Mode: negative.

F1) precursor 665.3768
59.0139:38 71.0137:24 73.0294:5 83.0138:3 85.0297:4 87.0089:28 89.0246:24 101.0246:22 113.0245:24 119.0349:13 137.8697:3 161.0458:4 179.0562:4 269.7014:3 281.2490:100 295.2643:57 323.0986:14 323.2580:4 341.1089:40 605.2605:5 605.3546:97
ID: Best ion formula, uncertain: C32H57O14-. Confidence 0.70. Collision energy 27.5.
Assigned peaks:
59.0139: C2H3O2-
71.0137: C3H3O2-
73.0294: C3H5O2-
85.0297: C4H5O2-
87.0089: C3H3O3-
89.0246: C3H5O3-
101.0246: C4H5O3-
113.0245: C5H5O3-
119.0349: C4H7O4-
161.0458: C6H9O5-
179.0562: C6H11O6-
281.2490: C18H33O2-
295.2643: C19H35O2-
323.0986: C12H19O10-
341.1089: C12H21O11-
605.3546: C30H53O12- (loss of C2H4O2)
Possible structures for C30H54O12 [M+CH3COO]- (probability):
CCCCCCCCC=CCCCCCCCC(=O)OCC1OC(OC2(CO)OC(CO)C(O)C2O)C(O)C(O)C1O (0.07)
CCCCCCCCC=CCCCCCCCC(=O)OCC1OC(OC2OC(CO)C(O)C(O)C2O)C(O)C(O)C1O (0.05)
CCCCCCCCC=CCCCCCCCC(=O)OCC1OC(CO)(OC2OC(CO)C(O)C(O)C2O)C(O)C1O (0.03)
CCCCCCCCC=CCCCCCCCC(=O)OCC1(OC2OC(CO)C(O)C(O)C2O)OC(CO)C(O)C1O (0.03)
other (0.82)

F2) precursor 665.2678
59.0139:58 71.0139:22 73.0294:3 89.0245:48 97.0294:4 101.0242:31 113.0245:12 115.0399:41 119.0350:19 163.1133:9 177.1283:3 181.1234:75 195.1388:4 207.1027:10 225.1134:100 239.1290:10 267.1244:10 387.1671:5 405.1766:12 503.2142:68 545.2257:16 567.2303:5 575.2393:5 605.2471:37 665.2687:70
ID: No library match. Formula candidates: C29H45O17- 0.65. Under C29H45O17-: fragments: 605.2471 C27H41O15-, 567.2303 C24H39O15-, 545.2257 C25H37O13-, 503.2142 C23H35O12-, 405.1766 C18H29O10-, 387.1671 C18H27O9-, 267.1244 C14H19O5-, 239.1290 C13H19O4-, 225.1134 C12H17O4-, 207.1027 C12H15O3-, 181.1234 C11H17O2-, 163.1133 C11H15O-, 119.0350 C4H7O4-, 115.0399 C5H7O3-, 113.0245 C5H5O3-, 101.0242 C4H5O3-, 97.0294 C5H5O2-, 89.0245 C3H5O3-, 71.0139 C3H3O2-, 59.0139 C2H3O2-. Mass differences fit C2H4O2 to 605.2471, C6H10O5 to 503.2142. Collision energy 27.5.

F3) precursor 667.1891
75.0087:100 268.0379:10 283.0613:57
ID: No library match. Formula candidates: C30H35O17- 0.80. The first would be C30H36O17 as [M-H]-. Under C30H35O17-: assigned ions: 283.0613 C16H11O5-, 75.0087 C2H3O3-. Collision energy 27.5.

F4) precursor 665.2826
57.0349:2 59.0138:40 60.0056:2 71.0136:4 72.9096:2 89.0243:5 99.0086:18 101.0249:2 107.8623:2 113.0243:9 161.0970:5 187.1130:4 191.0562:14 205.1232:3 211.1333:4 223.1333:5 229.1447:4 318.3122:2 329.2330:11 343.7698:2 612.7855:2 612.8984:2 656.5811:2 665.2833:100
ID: Best ion formula, uncertain: C33H45O14-. Confidence 0.64. Collision energy 27.5.
Assigned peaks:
57.0349: C3H5O-
59.0138: C2H3O2-
71.0136: C3H3O2-
89.0243: C3H5O3-
99.0086: C4H3O3-
101.0249: C4H5O3-
113.0243: C5H5O3-
161.0970: C11H13O-
187.1130: C13H15O-
191.0562: C7H11O6-
205.1232: C13H17O2-
211.1333: C12H19O3-
223.1333: C13H19O3-
229.1447: C12H21O4-
329.2330: C18H33O5-
665.2833: precursor

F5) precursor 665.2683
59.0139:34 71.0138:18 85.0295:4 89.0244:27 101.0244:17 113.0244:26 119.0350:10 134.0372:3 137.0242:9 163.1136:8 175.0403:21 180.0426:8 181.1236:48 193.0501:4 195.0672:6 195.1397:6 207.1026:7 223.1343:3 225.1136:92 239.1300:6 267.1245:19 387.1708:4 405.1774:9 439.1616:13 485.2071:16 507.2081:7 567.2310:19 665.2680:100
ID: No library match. Formula candidates: C29H45O17- 0.38. Mass differences fit C6H12O6 to 485.2071. Small ions: 163.1136 C11H15O-, 113.0244 C5H5O3-, 101.0244 C4H5O3-, 89.0244 C3H5O3-, 71.0138 C3H3O2-, 59.0139 C2H3O2-. Possible markers: 113.0244 (hexuronic acid or hexose fragment), 89.0244 (lactate). Collision energy 27.5.

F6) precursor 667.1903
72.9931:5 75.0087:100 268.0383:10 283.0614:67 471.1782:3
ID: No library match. Formula: undetermined. Small ions: 75.0087 C2H3O3-, 72.9931 C2HO3-. Collision energy 27.5.

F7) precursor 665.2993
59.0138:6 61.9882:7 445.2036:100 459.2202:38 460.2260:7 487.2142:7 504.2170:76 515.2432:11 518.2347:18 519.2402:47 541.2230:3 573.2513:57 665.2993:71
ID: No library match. Formula: undetermined. Mass differences fit C6H10O4 to 519.2402. Small ions: 59.0138 C2H3O2-. Collision energy 27.5.

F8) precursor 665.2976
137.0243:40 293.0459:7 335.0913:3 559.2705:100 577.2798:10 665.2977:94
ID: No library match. Formula candidates: C37H45O11- 0.70. The first would be C37H46O11 as [M-H]-. Under C37H45O11-: assigned ions: 577.2798 C34H41O8-, 559.2705 C34H39O7-, 293.0459 C17H9O5-, 137.0243 C7H5O3-. Collision energy 27.5.

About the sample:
Organism listed for the study: Coptis chinensis
Instrument: Q Exactive
Title: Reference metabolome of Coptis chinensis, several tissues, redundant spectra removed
